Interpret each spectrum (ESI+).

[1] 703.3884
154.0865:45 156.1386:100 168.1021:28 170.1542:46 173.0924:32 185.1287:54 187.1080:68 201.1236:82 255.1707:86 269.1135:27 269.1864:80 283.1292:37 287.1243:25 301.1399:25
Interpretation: Low-mass fragments fit 173.0924 C7H13N2O3+, 170.1542 C10H20NO+, 168.1021 C9H14NO2+, 156.1386 C9H18NO+, 154.0865 C8H12NO2+. Eluted at 159 s.

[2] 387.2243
100.0394:9[C4H6NO2+] 102.0914:7[C5H12NO+] 140.0707:7[C7H10NO2+] 154.0864:16[C8H12NO2+] 165.1024:9[C9H13N2O+] 183.1131:6[C9H15N2O2+] 187.1078:67[C8H15N2O3+] 201.1234:100 202.1270:6 211.1078:4[C10H15N2O3+ (loss of C7H16N2O3)] 229.1185:4[C10H17N2O4+ (loss of C7H14N2O2)] 269.1134:6[C12H17N2O5+ (loss of C5H14N2O)] 283.1290:6[C13H19N2O5+ (loss of C4H12N2O)] 387.2248:9[C17H31N4O6+ (precursor)]
Interpretation: [M+H]+ of C17H30N4O6, probably Avaroferrin, O=C1CCC(=O)N(O)CCCCCNC(=O)CCC(=O)N(O)CCCCN1. Confidence 0.72. Eluted at 173 s.
Ranked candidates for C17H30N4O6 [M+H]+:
Avaroferrin, O=C1CCC(=O)N(O)CCCCCNC(=O)CCC(=O)N(O)CCCCN1, p=0.72
none of these, p=0.28

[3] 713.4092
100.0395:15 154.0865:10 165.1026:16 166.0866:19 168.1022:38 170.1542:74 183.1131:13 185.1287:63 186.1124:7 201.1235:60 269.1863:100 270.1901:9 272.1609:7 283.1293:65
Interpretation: Formula candidates: C33H57N6O11+ (score 0.22, explains 94%). Low-mass fragments fit 170.1542 C10H20NO+, 168.1022 C9H14NO2+, 166.0866 C9H12NO2+, 165.1026 C9H13N2O+, 154.0865 C8H12NO2+, 100.0395 C4H6NO2+. Eluted at 184 s.

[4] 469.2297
100.0394:12[C4H6NO2+] 151.0868:28[C8H11N2O+] 154.0864:28[C8H12NO2+] 165.1025:26[C9H13N2O+] 169.0974:15[C8H13N2O2+] 170.0814:42[C8H12NO3+] 170.1542:13[C10H20NO+] 183.1131:15[C9H15N2O2+] 184.0970:14[C9H14NO3+] 187.1079:26[C8H15N2O3+] 201.1235:25 269.1135:100[C12H17N2O5+] 269.1863:28[C14H25N2O3+] 283.1292:86[C13H19N2O5+ (loss of C8H14N2O3)]
Interpretation: Best ion formula, uncertain: C21H33N4O8+. Another ion of the same compound would help confirm this. Confidence 0.73. Eluted at 172 s.

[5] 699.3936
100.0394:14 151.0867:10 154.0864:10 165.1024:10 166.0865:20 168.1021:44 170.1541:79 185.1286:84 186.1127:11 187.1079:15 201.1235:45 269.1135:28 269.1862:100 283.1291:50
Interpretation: Low-mass fragments fit 170.1541 C10H20NO+, 168.1021 C9H14NO2+, 166.0865 C9H12NO2+, 165.1024 C9H13N2O+, 154.0864 C8H12NO2+, 151.0867 C8H11N2O+, 100.0394 C4H6NO2+. Eluted at 181 s.

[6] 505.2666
168.1021:4[C9H14NO2+] 206.1178:38[C12H16NO2+] 227.1030:7[C10H15N2O4+] 305.1500:100[C16H21N2O4+] 306.1534:10
Interpretation: Best ion formula, uncertain: C25H37N4O7+. Confidence 0.51. Eluted at 186 s.

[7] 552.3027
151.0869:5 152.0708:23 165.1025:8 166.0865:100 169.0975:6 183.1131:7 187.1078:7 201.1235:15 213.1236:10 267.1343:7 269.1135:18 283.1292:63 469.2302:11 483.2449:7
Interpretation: Formula candidates: C26H42N5O8+ (score 0.15, explains 100%). Low-mass fragments fit 169.0975 C8H13N2O2+, 166.0865 C9H12NO2+, 165.1025 C9H13N2O+, 152.0708 C8H10NO2+, 151.0869 C8H11N2O+. Eluted at 173 s.

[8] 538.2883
110.0715:26[C5H8N3+] 116.0707:19[C5H10NO2+] 120.0810:16[C8H10N+] 129.1023:24[C6H13N2O+] 136.0760:15[C8H10NO+] 151.0869:19[C8H11N2O+] 152.0709:100[C8H10NO2+] 166.0865:98[C9H12NO2+] 187.1080:28[C8H15N2O3+] 201.1235:34 267.1342:20[C13H19N2O4+] 269.1135:84[C12H17N2O5+] 283.1292:83[C13H19N2O5+] 469.2307:25[C21H33N4O8+ (loss of C4H7N)]
Interpretation: Best ion formula, uncertain: C25H40N5O8+. Another ion of the same compound would help confirm this. Confidence 0.72. Eluted at 160 s.

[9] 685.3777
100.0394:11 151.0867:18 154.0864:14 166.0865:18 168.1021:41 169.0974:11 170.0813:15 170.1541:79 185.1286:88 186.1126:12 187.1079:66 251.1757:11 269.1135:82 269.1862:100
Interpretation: Formula candidates: C31H53N6O11+ (score 0.51, explains 95%). The first would be C31H52N6O11 as [M+H]+. Under C31H53N6O11+: assigned ions: 269.1862 C14H25N2O3+, 269.1135 C12H17N2O5+, 251.1757 C14H23N2O2+, 187.1079 C8H15N2O3+, 186.1126 C9H16NO3+, 185.1286 C9H17N2O2+, 170.1541 C10H20NO+, 170.0813 C8H12NO3+, 169.0974 C8H13N2O2+, 168.1021 C9H14NO2+, 166.0865 C9H12NO2+, 154.0864 C8H12NO2+, 151.0867 C8H11N2O+, 100.0394 C4H6NO2+. Eluted at 169 s.

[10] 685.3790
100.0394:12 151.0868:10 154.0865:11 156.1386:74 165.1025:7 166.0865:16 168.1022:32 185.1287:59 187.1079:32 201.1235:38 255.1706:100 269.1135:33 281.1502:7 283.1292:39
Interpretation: Low-mass fragments fit 168.1022 C9H14NO2+, 166.0865 C9H12NO2+, 165.1025 C9H13N2O+, 156.1386 C9H18NO+, 154.0865 C8H12NO2+, 151.0868 C8H11N2O+, 100.0394 C4H6NO2+. Eluted at 158 s.

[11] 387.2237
100.0394:9[C4H6NO2+] 102.0915:6[C5H12NO+] 140.0707:6[C7H10NO2+] 154.0864:10[C8H12NO2+] 165.1024:9[C9H13N2O+] 173.0923:5[C7H13N2O3+] 187.1079:39[C8H15N2O3+] 192.1021:5[C11H14NO2+ (loss of C6H17N3O4)] 201.1235:100 202.1270:5 269.1136:6[C12H17N2O5+ (loss of C5H14N2O)] 269.1863:12[C14H25N2O3+ (loss of C3H6N2O3)] 323.1031:7 387.2246:8[C17H31N4O6+ (precursor)]
Interpretation: [M+H]+ of C17H30N4O6, probably Avaroferrin, O=C1CCC(=O)N(O)CCCCCNC(=O)CCC(=O)N(O)CCCCN1. Likely class: Macrolactams. Confidence 0.70. Eluted at 180 s.
Ranked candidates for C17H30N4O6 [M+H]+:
Avaroferrin, O=C1CCC(=O)N(O)CCCCCNC(=O)CCC(=O)N(O)CCCCN1, p=0.70
none of these, p=0.30

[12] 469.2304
100.0394:14[C4H6NO2+] 151.0868:40[C8H11N2O+] 154.0865:29[C8H12NO2+] 165.1024:27[C9H13N2O+] 168.1021:15[C9H14NO2+] 169.0974:18[C8H13N2O2+] 170.0813:43[C8H12NO3+] 183.1130:20[C9H15N2O2+] 184.0969:16[C9H14NO3+] 187.1079:26[C8H15N2O3+] 201.1235:39 269.1134:100[C12H17N2O5+] 269.1859:15[C14H25N2O3+] 283.1291:90[C13H19N2O5+ (loss of C8H14N2O3)]
Interpretation: Best ion formula, uncertain: C21H33N4O8+. Another ion of the same compound would help confirm this. Confidence 0.71. Eluted at 178 s.

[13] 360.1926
116.0707:16[C5H10NO2+] 118.0864:6[C5H12NO2+] 120.0809:20[C8H10N+] 197.1286:4 201.1028:4[C12H13N2O+ (loss of C7H13NO3)] 201.1235:12 213.1236:59[C10H17N2O3+ (loss of C9H9NO)] 214.1272:4 217.1339:100[C13H17N2O+ (loss of C6H9NO3)] 218.1374:8 245.1288:43[C14H17N2O2+ (loss of C5H9NO2)] 246.1322:5 263.1393:8[C14H19N2O3+ (loss of C5H7NO)] 360.1923:8[C19H26N3O4+ (precursor)]
Interpretation: [M+H]+ of C19H25N3O4; a weak lead is Pro-Phe-Pro, O=C(NC(Cc1ccccc1)C(=O)N1CCCC1C(=O)O)C1CCCN1 or something close to it. Confidence 0.51. Eluted at 162 s.
Ranked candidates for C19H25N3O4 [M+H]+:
Pro-Phe-Pro, O=C(NC(Cc1ccccc1)C(=O)N1CCCC1C(=O)O)C1CCCN1, p=0.28
Phe-Pro-Pro, NC(Cc1ccccc1)C(=O)N1CCCC1C(=O)N1CCCC1C(=O)O, p=0.22
none of these, p=0.50

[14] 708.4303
169.1337:13[C9H17N2O+] 197.1286:28[C10H17N2O2+] 213.1236:86[C10H17N2O3+] 280.1659:11[C14H22N3O3+] 296.1973:31[C15H26N3O3+] 298.1765:36[C14H24N3O4+] 369.2501:18[C18H33N4O4+] 379.2345:16[C19H31N4O4+] 395.2659:18[C20H35N4O4+] 397.2451:100[C19H33N4O5+] 398.2483:13 468.3187:23[C23H42N5O5+] 478.3031:34[C24H40N5O5+] 496.3136:52[C24H42N5O6+]
Interpretation: [M+H]+ of C34H57N7O9; probably CC(C)C(NC(=O)C(NC(=O)C1CCCN1C(=O)C(N)C(C)O)C(C)C)C(=O)NC(C(=O)N1CCCC1C(=O)N1CCCC1C(=O)O)C(C)C or a near isomer. Confidence 0.80. Eluted at 158 s.
Ranked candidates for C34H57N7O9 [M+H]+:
CC(C)C(NC(=O)C(NC(=O)C1CCCN1C(=O)C(N)C(C)O)C(C)C)C(=O)NC(C(=O)N1CCCC1C(=O)N1CCCC1C(=O)O)C(C)C, p=0.80
none of these, p=0.20

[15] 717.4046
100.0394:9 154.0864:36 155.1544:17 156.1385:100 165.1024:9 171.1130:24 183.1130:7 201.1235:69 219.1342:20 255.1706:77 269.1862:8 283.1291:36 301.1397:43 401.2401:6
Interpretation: Low-mass fragments fit 171.1130 C8H15N2O2+, 165.1024 C9H13N2O+, 156.1385 C9H18NO+, 155.1544 C9H19N2+, 154.0864 C8H12NO2+, 100.0394 C4H6NO2+. Eluted at 168 s.

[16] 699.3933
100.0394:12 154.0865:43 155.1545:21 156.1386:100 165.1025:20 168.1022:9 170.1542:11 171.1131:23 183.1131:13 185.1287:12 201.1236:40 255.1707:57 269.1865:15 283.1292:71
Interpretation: Formula candidates: C41H52FN4O5+ (score 0.35, explains 97%). Low-mass fragments fit 171.1131 C8H15N2O2+, 170.1542 C10H20NO+, 168.1022 C9H14NO2+, 165.1025 C9H13N2O+, 156.1386 C9H18NO+, 155.1545 C9H19N2+, 154.0865 C8H12NO2+, 100.0394 C4H6NO2+. Eluted at 187 s.

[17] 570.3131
154.0863:6[C8H12NO2+] 165.1024:7[C9H13N2O+] 166.0864:17[C9H12NO2+] 170.0813:6[C8H12NO3+] 183.1130:7[C9H15N2O2+] 184.0969:100[C9H14NO3+] 185.1002:5 187.1077:37[C8H15N2O3+] 201.1234:32 269.1133:41[C12H17N2O5+] 283.1290:64[C13H19N2O5+] 387.2240:15[C17H31N4O6+ (loss of C9H13NO3)] 469.2296:12[C21H33N4O8+ (loss of C5H11NO)] 483.2453:6[C22H35N4O8+ (loss of C4H9NO)]
Interpretation: Best ion formula, uncertain: C26H44N5O9+. Another ion of the same compound would help confirm this. Confidence 0.76. Eluted at 176 s.

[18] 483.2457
100.0394:9[C4H6NO2+] 138.0915:4 154.0864:14[C8H12NO2+] 165.1025:31[C9H13N2O+] 166.0865:4 168.1021:7[C9H14NO2+] 183.1130:21[C9H15N2O2+] 184.0971:15[C9H14NO3+] 201.1235:19 283.1292:100[C13H19N2O5+] 284.1327:8 483.2482:5[C22H35N4O8+ (precursor)]
Interpretation: Best ion formula, uncertain: C22H35N4O8+. Confidence 0.57. Eluted at 179 s.

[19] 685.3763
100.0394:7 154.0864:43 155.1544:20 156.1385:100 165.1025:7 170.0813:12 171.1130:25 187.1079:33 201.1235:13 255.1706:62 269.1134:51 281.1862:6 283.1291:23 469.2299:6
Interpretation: Formula candidates: C30H57N2O15+ (score 0.20, explains 94%). Low-mass fragments fit 171.1130 C8H15N2O2+, 170.0813 C8H12NO3+, 165.1025 C9H13N2O+, 156.1385 C9H18NO+, 155.1544 C9H19N2+, 154.0864 C8H12NO2+, 100.0394 C4H6NO2+. Eluted at 174 s.

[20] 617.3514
181.0972:50[C9H13N2O2+] 185.0923:16[C8H13N2O3+] 187.1078:35[C8H15N2O3+] 199.1078:22[C9H15N2O3+] 201.1234:100 219.1342:50[C9H19N2O4+] 233.1498:96[C10H21N2O4+] 283.1291:90[C13H19N2O5+] 301.1396:21[C13H21N2O6+] 315.1552:22[C14H23N2O6+] 316.1504:55[C13H22N3O6+] 419.2504:28[C18H35N4O7+ (loss of C9H14N2O3)] 433.2661:19[C19H37N4O7+ (loss of C8H12N2O3)] 515.2716:16[C23H39N4O9+ (loss of C4H10N2O)]
Interpretation: [M+H]+ of C27H48N6O10; a weak lead is O=C1CCC(=O)N(O)CCCCCNC(=O)CCC(=O)N(O)CCCCCN(O)C(=O)CCC(=O)N(O)CCCCCN1 or something close to it. Confidence 0.51. Eluted at 178 s.

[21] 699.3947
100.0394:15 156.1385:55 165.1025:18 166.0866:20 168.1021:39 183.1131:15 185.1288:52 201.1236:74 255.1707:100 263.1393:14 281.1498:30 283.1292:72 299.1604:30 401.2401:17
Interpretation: Low-mass fragments fit 168.1021 C9H14NO2+, 166.0866 C9H12NO2+, 165.1025 C9H13N2O+, 156.1385 C9H18NO+, 100.0394 C4H6NO2+. Eluted at 169 s.

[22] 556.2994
151.0868:13[C8H11N2O+] 154.0864:11[C8H12NO2+] 166.0865:16[C9H12NO2+] 169.0974:11[C8H13N2O2+] 170.0814:15[C8H12NO3+] 184.0971:100[C9H14NO3+] 187.1079:81[C8H15N2O3+] 201.1236:15 269.1135:96[C12H17N2O5+] 270.1171:9 283.1292:48[C13H19N2O5+] 373.2086:16[C16H29N4O6+ (loss of C9H13NO3)] 455.2141:11[C20H31N4O8+ (loss of C5H11NO)] 469.2299:15[C21H33N4O8+ (loss of C4H9NO)]
Interpretation: Likely formula C25H41N5O9 ([M+H]+, ion C25H42N5O9+). Confidence 0.77. Eluted at 158 s.

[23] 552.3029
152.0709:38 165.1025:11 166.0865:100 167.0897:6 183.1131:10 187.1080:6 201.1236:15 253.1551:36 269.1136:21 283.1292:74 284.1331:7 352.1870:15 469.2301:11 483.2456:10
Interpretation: Formula candidates: C26H42N5O8+ (score 0.30, explains 100%). Low-mass fragments fit 166.0865 C9H12NO2+, 165.1025 C9H13N2O+, 152.0709 C8H10NO2+. Eluted at 186 s.

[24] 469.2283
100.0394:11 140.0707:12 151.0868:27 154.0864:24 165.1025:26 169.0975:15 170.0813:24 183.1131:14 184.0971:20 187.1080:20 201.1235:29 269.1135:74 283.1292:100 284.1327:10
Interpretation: Low-mass fragments fit 170.0813 C8H12NO3+, 169.0975 C8H13N2O2+, 165.1025 C9H13N2O+, 154.0864 C8H12NO2+, 151.0868 C8H11N2O+, 140.0707 C7H10NO2+, 100.0394 C4H6NO2+. Eluted at 166 s.

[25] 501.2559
100.0392:5[C4H6NO2+] 102.0913:5[C5H12NO+] 154.0862:7[C8H12NO2+] 165.1022:11[C9H13N2O+] 183.1128:4[C9H15N2O2+] 184.0968:7[C9H14NO3+] 201.1233:84 202.1072:4 202.1267:5 283.1288:53[C13H19N2O5+] 284.1323:5 301.1394:100[C13H21N2O6+] 302.1427:9
Interpretation: Likely formula C22H36N4O9 ([M+H]+, ion C22H37N4O9+). Confidence 0.88. Eluted at 173 s.
Ranked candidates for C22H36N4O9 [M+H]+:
O=C1CCC(=O)OC(=O)CCC(=O)N(O)CCCCCNC(=O)CCC(=O)N(O)CCCCCN1 (in silico), p=0.16
none of these, p=0.84

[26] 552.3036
110.0714:22[C5H8N3+] 129.1024:23[C6H13N2O+] 136.0759:14[C8H10NO+] 166.0866:15[C9H12NO2+] 201.1236:20 213.1238:34[C10H17N2O3+] 215.1393:19[C10H19N2O3+] 249.1600:49[C14H21N2O2+] 267.1342:23[C13H19N2O4+] 267.1707:44[C14H23N2O3+] 269.1135:100[C12H17N2O5+] 348.1923:22[C18H26N3O4+] 366.2028:67[C18H28N3O5+ (loss of C8H14N2O3)] 451.2568:17
Interpretation: Best ion formula, uncertain: C26H42N5O8+. Another ion of the same compound would help confirm this. Confidence 0.71. Eluted at 160 s.

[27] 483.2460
100.0394:8[C4H6NO2+] 138.0915:4 154.0864:13[C8H12NO2+] 165.1025:31[C9H13N2O+] 166.0866:3 168.1021:6[C9H14NO2+] 183.1131:20[C9H15N2O2+] 184.0971:15[C9H14NO3+] 201.1235:19 283.1292:100[C13H19N2O5+] 284.1327:7 336.1558:3 483.2482:4[C22H35N4O8+ (precursor)]
Interpretation: Best ion formula, uncertain: C22H35N4O8+. Confidence 0.57. Eluted at 185 s.

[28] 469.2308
100.0394:12[C4H6NO2+] 116.0708:12[C5H10NO2+] 129.1024:23[C6H13N2O+] 151.0869:26[C8H11N2O+] 154.0864:21[C8H12NO2+] 165.1025:24[C9H13N2O+] 169.0974:17[C8H13N2O2+] 170.0814:25[C8H12NO3+] 183.1132:19[C9H15N2O2+] 184.0970:20[C9H14NO3+] 187.1081:22[C8H15N2O3+] 201.1236:30 269.1136:69[C12H17N2O5+] 283.1293:100[C13H19N2O5+ (loss of C8H14N2O3)]
Interpretation: Best ion formula, uncertain: C21H33N4O8+. Another ion of the same compound would help confirm this. Confidence 0.55. Eluted at 162 s.

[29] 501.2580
100.0394:9[C4H6NO2+] 102.0915:9[C5H12NO+] 129.1022:7[C6H13N2O+] 154.0864:14[C8H12NO2+] 165.1024:14[C9H13N2O+] 183.1130:9[C9H15N2O2+] 184.0971:11[C9H14NO3+] 187.1079:7[C8H15N2O3+] 201.1235:95 202.1074:8[C9H16NO4+] 219.1343:8[C9H19N2O4+] 283.1292:67[C13H19N2O5+] 301.1398:100[C13H21N2O6+] 302.1434:10
Interpretation: Likely formula C22H36N4O9 ([M+H]+, ion C22H37N4O9+). Confidence 0.83. Eluted at 184 s.
Ranked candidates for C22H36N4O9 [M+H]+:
O=C1CCC(=O)OC(=O)CCC(=O)N(O)CCCCCNC(=O)CCC(=O)N(O)CCCCCN1 (in silico), p=0.17
none of these, p=0.83

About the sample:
Organism or sample type: Streptomyces sp. CF124
MS platform: Q Exactive
Extract: methanol-water (1:1)
Material: culture supernatant
Medium: R2A
Strain: Streptomyces sp. CF124
Method: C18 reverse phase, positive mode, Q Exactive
Study: Populus trees 153 microbial isolates
Keywords: Populus tree, Plant-microbiome
